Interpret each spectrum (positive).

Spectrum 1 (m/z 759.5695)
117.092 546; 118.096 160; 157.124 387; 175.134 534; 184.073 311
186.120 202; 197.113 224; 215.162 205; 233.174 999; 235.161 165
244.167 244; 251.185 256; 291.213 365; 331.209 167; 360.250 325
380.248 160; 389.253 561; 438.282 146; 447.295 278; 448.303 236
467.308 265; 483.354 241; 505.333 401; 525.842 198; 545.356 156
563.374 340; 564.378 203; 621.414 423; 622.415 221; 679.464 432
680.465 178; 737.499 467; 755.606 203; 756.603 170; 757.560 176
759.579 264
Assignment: Best ion formula, uncertain: C42H81NO8P+. What was isolated is the M+1 isotope of that ion. Retention time: 785 s.

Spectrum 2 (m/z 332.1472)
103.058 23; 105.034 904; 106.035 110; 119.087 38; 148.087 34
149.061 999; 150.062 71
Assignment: Composition C18H22NO5+; not identified further. A better scan would help confirm this. Retention time: 782 s.

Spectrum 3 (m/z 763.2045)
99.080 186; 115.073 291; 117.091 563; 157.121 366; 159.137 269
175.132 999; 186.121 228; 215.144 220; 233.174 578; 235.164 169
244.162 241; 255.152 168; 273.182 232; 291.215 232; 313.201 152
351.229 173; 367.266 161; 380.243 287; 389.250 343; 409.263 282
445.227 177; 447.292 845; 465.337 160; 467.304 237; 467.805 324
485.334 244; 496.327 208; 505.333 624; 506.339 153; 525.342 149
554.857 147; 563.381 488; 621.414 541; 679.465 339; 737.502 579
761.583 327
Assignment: By mass alone: 117.091 C6H13O2+, 99.080 C6H11O+. Retention time: 785 s.

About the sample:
Organism: Homo sapiens
Instrument: maXis
Study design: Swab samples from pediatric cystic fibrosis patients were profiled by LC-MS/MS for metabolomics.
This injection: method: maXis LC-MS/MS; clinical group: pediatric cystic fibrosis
Study: Pediatric CF samples
Repository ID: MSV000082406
